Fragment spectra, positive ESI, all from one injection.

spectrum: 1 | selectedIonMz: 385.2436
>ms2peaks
70.0652 <591> C4H8N+
84.0445 <92> C4H6NO+
86.0964 <131> C5H12N+
101.0710 <71> C4H9N2O+
110.0710 <352> C5H8N3+
127.0864 <235> C6H11N2O+
155.0833 <187>
215.1381 <999>
216.1414 <106>
217.1179 <82> C9H17N2O4+
266.1245 <95>
272.1604 <215> C12H22N3O4+
296.1592 <41>
363.1766 <61>
378.8659 <40>
385.2437 <250> precursor
Call: Likely formula C18H32N4O5 ([M+H]+, ion C18H33N4O5+). Class: Polypeptides. Eluted at 1.1 min.

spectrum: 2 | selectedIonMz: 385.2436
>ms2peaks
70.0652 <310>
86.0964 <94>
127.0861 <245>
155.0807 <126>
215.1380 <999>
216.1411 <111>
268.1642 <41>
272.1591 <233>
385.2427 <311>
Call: Ion formula C18H33N4O5+; adduct and structure open. This scan alone may not settle the call. Eluted at 2.8 min.

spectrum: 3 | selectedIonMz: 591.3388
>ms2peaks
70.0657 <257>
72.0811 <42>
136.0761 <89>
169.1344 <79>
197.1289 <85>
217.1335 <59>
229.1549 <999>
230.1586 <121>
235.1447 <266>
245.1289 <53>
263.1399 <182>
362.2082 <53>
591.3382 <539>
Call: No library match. Tentative formulas, best first: C30H47N4O8+, score 0.10. Low-mass fragments fit 169.1344 C9H17N2O+, 136.0761 C8H10NO+, 70.0657 C4H8N+. Eluted at 4.7 min.

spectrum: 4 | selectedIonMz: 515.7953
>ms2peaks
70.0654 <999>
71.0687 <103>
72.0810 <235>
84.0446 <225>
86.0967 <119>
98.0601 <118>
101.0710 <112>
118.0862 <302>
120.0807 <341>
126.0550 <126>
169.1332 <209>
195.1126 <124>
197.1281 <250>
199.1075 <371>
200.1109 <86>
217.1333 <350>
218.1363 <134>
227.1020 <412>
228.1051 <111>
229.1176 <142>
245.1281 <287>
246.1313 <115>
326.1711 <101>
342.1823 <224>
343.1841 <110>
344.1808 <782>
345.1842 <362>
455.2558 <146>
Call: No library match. Formula: undetermined. Low-mass fragments fit 126.0550 C6H8NO2+, 120.0807 C8H10N+, 118.0862 C5H12NO2+, 101.0710 C4H9N2O+, 98.0601 C5H8NO+, 86.0967 C5H12N+, 84.0446 C4H6NO+, 72.0810 C4H10N+, 70.0654 C4H8N+. Eluted at 5.6 min.

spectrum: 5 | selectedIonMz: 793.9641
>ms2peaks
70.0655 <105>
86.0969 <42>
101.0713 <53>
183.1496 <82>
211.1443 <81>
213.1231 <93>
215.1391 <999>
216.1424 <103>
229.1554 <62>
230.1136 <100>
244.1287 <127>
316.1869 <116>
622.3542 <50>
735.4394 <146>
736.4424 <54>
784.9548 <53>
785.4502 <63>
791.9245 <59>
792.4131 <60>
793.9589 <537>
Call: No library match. Formula: undetermined. Low-mass fragments fit 101.0713 C4H9N2O+, 70.0655 C4H8N+. Eluted at 5.9 min.

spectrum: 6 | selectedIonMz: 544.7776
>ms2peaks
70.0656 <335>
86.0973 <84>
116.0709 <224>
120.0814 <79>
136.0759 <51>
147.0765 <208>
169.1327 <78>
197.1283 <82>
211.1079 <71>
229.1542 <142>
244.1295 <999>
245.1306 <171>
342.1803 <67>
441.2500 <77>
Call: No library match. Formula: undetermined. Low-mass fragments fit 147.0765 C5H11N2O3+, 136.0759 C8H10NO+, 120.0814 C8H10N+, 116.0709 C5H10NO2+, 86.0973 C5H12N+, 70.0656 C4H8N+. Eluted at 6.3 min.

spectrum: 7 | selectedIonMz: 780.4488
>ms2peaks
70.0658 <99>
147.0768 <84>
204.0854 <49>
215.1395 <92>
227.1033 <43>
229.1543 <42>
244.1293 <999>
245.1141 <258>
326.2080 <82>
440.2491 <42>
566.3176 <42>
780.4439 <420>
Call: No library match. Formula: undetermined. Low-mass fragments fit 147.0768 C5H11N2O3+, 70.0658 C4H8N+. Eluted at 6.5 min.

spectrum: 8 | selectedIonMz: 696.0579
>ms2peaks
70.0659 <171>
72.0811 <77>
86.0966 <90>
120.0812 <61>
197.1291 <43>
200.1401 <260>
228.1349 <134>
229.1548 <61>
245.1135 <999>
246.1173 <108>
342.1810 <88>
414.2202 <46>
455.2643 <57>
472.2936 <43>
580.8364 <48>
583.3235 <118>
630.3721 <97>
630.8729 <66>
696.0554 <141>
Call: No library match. Formula: undetermined. Low-mass fragments fit 120.0812 C8H10N+, 86.0966 C5H12N+, 72.0811 C4H10N+, 70.0659 C4H8N+. Eluted at 7.0 min.

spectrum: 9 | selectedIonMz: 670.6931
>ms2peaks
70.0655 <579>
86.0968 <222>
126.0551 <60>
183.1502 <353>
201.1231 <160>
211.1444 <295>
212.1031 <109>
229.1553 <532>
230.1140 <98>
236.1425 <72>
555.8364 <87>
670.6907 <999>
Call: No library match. Formula: undetermined. Low-mass fragments fit 126.0551 C6H8NO2+, 86.0968 C5H12N+, 70.0655 C4H8N+. Eluted at 7.0 min.

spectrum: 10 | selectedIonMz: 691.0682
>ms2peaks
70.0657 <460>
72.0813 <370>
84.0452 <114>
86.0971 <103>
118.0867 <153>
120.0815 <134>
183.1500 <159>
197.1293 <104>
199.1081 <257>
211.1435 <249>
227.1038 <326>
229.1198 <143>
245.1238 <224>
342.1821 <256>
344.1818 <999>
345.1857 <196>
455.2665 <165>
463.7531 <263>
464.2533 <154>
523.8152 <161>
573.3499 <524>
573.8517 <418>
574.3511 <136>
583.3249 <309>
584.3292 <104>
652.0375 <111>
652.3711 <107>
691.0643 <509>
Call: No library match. Formula: undetermined. Low-mass fragments fit 120.0815 C8H10N+, 118.0867 C5H12NO2+, 86.0971 C5H12N+, 84.0452 C4H6NO+, 72.0813 C4H10N+, 70.0657 C4H8N+. Eluted at 7.2 min.

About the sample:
Sample origin: Burkholderia
MS platform: impact
Medium: LB
Time: 48 h
Extract: solid-phase extraction
Dataset: Burkholderia trimethoprim LB
